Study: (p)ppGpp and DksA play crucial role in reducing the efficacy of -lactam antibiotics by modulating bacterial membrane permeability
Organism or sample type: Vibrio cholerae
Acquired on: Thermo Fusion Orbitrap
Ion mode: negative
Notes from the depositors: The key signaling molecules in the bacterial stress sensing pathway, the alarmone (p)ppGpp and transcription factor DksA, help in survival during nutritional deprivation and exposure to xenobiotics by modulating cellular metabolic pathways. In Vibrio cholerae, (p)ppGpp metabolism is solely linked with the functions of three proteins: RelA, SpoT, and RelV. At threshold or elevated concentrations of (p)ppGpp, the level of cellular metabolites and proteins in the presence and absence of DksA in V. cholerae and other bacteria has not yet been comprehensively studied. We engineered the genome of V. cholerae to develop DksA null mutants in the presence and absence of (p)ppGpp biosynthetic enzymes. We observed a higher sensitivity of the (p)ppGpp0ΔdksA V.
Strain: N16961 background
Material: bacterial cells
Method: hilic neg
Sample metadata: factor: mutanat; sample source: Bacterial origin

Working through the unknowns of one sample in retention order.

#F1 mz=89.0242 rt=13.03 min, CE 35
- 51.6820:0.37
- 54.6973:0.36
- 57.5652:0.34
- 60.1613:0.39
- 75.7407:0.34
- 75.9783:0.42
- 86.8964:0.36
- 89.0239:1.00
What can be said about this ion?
The ion is C3H5O3-. Possibly formed in the source. Some main peaks are unassigned, so the spectrum may be mixed.

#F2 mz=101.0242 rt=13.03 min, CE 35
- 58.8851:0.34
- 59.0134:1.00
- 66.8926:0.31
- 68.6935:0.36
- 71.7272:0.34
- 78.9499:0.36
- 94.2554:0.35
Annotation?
The ion is C4H5O3-. This scan alone may not settle the call. Some main peaks are unassigned, so the spectrum may be mixed.

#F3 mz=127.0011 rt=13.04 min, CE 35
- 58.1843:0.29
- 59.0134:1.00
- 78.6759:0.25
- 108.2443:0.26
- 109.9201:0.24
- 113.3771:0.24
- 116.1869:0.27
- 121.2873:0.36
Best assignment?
Tentative composition C3H4NaO4-. This ion alone may not settle the call. Some main peaks are unassigned, so the spectrum may be mixed.

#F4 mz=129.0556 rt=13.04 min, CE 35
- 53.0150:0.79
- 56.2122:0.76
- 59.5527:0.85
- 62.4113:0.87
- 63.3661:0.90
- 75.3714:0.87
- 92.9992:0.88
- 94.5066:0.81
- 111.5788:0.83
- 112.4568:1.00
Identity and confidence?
Tentative composition C6H9O3-. This scan alone may not settle the call. Some main peaks are unassigned, so the spectrum may be mixed.

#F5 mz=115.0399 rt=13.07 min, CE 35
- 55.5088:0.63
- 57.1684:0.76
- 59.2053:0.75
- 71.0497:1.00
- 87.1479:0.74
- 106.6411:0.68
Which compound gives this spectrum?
The ion is C5H7O3-. This scan alone may not settle the call. Some main peaks are unassigned, so the spectrum may be mixed. The spectrum may be mixed.

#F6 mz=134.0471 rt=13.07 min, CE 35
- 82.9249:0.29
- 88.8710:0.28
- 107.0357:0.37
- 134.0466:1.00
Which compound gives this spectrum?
The ion is C5H4N5-. This scan alone may not settle the call.

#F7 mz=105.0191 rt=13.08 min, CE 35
- 59.0135:1.00 [C2H3O2-]
What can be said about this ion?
Tentative composition C3H5O4-.

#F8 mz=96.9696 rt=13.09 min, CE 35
- 50.1361:0.07
- 60.9928:1.00 [CHO3-]
- 70.8256:0.08
- 73.7944:0.07
- 78.9587:0.59 [CClO2-]
Best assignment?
Likely formula CH3ClO3 ([M-H]-, ion CH2ClO3-). This scan alone may not settle the call.
Possible structures (probability): chloromethanetriol, OC(O)(O)Cl as [M-H]-, p=0.36 | Carbonic acid, O=C(O)O as [M+Cl]-, p=0.10 | other, p=0.54

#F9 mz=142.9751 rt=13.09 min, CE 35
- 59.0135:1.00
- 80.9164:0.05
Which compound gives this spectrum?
Tentative composition C2H4ClO5-. This ion alone may not settle the call. The spectrum may be mixed.

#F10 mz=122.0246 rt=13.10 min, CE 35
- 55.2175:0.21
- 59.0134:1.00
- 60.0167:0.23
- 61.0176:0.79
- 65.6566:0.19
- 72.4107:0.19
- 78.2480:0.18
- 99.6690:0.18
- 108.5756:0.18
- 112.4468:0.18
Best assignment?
The ion is C6H4NO2-. This scan alone may not settle the call. Some main peaks are unassigned, so the spectrum may be mixed.

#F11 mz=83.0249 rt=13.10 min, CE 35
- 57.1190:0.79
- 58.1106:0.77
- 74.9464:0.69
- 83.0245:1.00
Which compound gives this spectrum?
Tentative composition C3H3N2O-. This scan alone may not settle the call. Some main peaks are unassigned, so the spectrum may be mixed.

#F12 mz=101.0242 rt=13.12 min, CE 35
- 59.0134:1.00 [C2H3O2-]
- 66.7456:0.28
Identity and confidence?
The ion is C4H5O3-. This scan alone may not settle the call.

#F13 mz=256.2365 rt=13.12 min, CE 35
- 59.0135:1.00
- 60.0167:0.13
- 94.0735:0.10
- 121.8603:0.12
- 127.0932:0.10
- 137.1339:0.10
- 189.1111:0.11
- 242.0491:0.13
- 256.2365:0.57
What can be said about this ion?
Likely formula C16H32O2 ([M-H]-, ion C16H31O2-). What was isolated is the M+1 isotope of that ion.

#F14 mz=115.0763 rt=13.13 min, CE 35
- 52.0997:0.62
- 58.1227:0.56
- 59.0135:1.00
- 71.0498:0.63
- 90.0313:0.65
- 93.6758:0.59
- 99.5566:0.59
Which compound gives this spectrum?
Tentative composition C6H11O2-. Some main peaks are unassigned, so the spectrum may be mixed. The spectrum may be mixed.

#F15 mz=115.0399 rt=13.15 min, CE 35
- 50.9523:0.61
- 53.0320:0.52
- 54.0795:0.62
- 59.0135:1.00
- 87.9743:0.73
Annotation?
Tentative composition C5H7O3-. Some main peaks are unassigned, so the spectrum may be mixed. The spectrum may be mixed.

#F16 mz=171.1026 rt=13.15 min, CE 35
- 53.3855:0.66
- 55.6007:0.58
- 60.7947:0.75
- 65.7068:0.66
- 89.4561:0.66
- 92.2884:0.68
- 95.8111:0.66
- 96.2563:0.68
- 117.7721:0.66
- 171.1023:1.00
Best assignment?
Tentative composition C9H15O3-. This scan alone may not settle the call. Some main peaks are unassigned, so the spectrum may be mixed.

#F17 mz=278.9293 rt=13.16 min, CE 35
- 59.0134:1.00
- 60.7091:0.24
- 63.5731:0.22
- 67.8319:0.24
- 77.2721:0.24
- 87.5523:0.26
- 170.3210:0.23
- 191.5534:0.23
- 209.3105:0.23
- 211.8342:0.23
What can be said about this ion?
Likely salt cluster ion: C4H6O8ClNaK-. This scan alone may not settle the call.

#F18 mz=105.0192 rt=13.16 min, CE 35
- 59.0135:1.00 [C2H3O2-]
Best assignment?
The ion is C3H5O4-. This scan alone may not settle the call.

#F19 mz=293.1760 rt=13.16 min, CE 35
- 54.9058:0.24
- 61.0413:0.22
- 96.9690:0.26
- 139.8808:0.22
- 149.9971:0.39
- 189.1280:0.22 [C13H17O-]
- 220.1468:0.43 [C14H20O2-•]
- 221.1543:1.00 [C14H21O2-]
- 236.1050:0.91 [C13H16O4-•]
- 253.2963:0.25
What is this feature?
The ion is C17H25O4-. This scan alone may not settle the call.

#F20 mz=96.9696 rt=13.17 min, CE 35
- 51.5565:0.07
- 53.4605:0.07
- 55.3990:0.07
- 56.9147:0.08
- 60.9928:1.00 [CHO3-]
- 77.6965:0.08
- 78.6635:0.07
- 78.9587:0.63 [CClO2-]
Which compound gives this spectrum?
Likely formula CH3ClO3 ([M-H]-, ion CH2ClO3-). This scan alone may not settle the call.
Possible structures (probability): chloromethanetriol, OC(O)(O)Cl as [M-H]-, p=0.21 | Carbonic acid, O=C(O)O as [M+Cl]-, p=0.05 | other, p=0.74

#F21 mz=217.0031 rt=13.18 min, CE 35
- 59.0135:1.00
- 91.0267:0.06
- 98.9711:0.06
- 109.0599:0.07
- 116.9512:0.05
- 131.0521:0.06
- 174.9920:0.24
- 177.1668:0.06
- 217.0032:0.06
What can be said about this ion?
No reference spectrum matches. Formula candidates: C4H11O6P2- 0.25. Precursor loses C2H2O to 174.9920.

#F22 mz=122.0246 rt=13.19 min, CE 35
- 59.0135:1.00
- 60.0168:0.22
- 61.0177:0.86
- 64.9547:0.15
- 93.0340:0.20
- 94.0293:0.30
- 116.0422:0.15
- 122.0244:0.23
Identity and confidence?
Likely formula C6H5NO2 ([M-H]-, ion C6H4NO2-).

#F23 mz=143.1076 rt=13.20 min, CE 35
- 59.0135:1.00 [C2H3O2-]
- 75.2294:0.04
- 80.9164:0.06
- 143.1073:0.32 [precursor]
What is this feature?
Likely formula C8H16O2 ([M-H]-, ion C8H15O2-).
Possible structures for C8H16O2 [M-H]- (probability): octanoate, CCCCCCCC(=O)O, p=0.27 | Hexyl acetate, CCCCCCOC(C)=O, p=0.06 | other, p=0.67

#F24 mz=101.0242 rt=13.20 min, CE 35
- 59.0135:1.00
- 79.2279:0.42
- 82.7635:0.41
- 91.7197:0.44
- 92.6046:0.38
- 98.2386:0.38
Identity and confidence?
The ion is C4H5O3-. This scan alone may not settle the call. Some main peaks are unassigned, so the spectrum may be mixed.

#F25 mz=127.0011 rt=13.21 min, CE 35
- 58.6740:0.16
- 59.0136:1.00 [C2H3O2-]
- 64.6928:0.16
- 72.4324:0.18
- 81.2281:0.17
- 91.9125:0.18
Best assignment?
Likely formula C3H6O4 ([M+Na-2H]-, ion C3H4NaO4-). This ion alone may not settle the call.

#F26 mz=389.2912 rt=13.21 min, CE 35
- 59.0135:1.00 [C2H3O2-]
- 60.0099:0.08
- 140.9075:0.07
- 183.0903:0.07
- 186.7992:0.07
- 192.9579:0.10
- 213.9696:0.07
- 316.1610:0.09
- 335.2377:0.07
- 360.9812:0.07
Annotation?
Tentative composition C21H41O6-.

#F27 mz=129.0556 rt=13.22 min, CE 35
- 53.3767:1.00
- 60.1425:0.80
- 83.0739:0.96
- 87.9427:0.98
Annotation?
Tentative composition C6H9O3-. This scan alone may not settle the call. Some main peaks are unassigned, so the spectrum may be mixed.

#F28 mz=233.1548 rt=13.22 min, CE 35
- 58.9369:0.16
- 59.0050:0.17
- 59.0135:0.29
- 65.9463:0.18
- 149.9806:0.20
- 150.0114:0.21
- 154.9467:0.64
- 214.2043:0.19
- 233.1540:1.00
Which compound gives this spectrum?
The ion is C15H21O2-. This scan alone may not settle the call. Some main peaks are unassigned, so the spectrum may be mixed.

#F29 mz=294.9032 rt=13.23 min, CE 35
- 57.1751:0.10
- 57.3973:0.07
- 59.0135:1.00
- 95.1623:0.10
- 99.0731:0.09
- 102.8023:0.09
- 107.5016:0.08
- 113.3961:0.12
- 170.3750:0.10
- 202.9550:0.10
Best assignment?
Likely salt cluster ion: C4H6O8ClK2-. This scan alone may not settle the call.

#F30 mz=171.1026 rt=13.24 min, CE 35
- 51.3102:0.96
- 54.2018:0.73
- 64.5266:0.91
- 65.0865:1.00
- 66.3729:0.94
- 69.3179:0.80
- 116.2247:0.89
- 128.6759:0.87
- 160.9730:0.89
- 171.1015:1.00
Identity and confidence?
Tentative composition C9H15O3-. This scan alone may not settle the call. Some main peaks are unassigned, so the spectrum may be mixed.

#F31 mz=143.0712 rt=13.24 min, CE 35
- 59.0135:1.00 [C2H3O2-]
Identity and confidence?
Likely formula C7H12O3 ([M-H]-, ion C7H11O3-). The spectrum may be mixed.

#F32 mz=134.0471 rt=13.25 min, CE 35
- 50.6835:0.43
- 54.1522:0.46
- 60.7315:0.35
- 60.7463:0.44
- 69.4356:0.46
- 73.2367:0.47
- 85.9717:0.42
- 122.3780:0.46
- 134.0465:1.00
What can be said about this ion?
The ion is C5H4N5-. This scan alone may not settle the call. Some main peaks are unassigned, so the spectrum may be mixed.

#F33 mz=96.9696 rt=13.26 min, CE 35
- 50.6422:0.09
- 51.5467:0.09
- 60.9928:1.00 [CHO3-]
- 64.6376:0.09
- 69.7273:0.08
- 78.9587:0.76 [CClO2-]
Best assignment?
Likely formula CH3ClO3 ([M-H]-, ion CH2ClO3-). This scan alone may not settle the call.
Possible structures (probability): chloromethanetriol, OC(O)(O)Cl as [M-H]-, p=0.21 | Carbonic acid, O=C(O)O as [M+Cl]-, p=0.05 | other, p=0.74

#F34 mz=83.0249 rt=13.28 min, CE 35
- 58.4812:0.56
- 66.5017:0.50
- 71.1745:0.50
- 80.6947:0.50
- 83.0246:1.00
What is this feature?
Tentative composition C3H3N2O-. This scan alone may not settle the call. Some main peaks are unassigned, so the spectrum may be mixed.
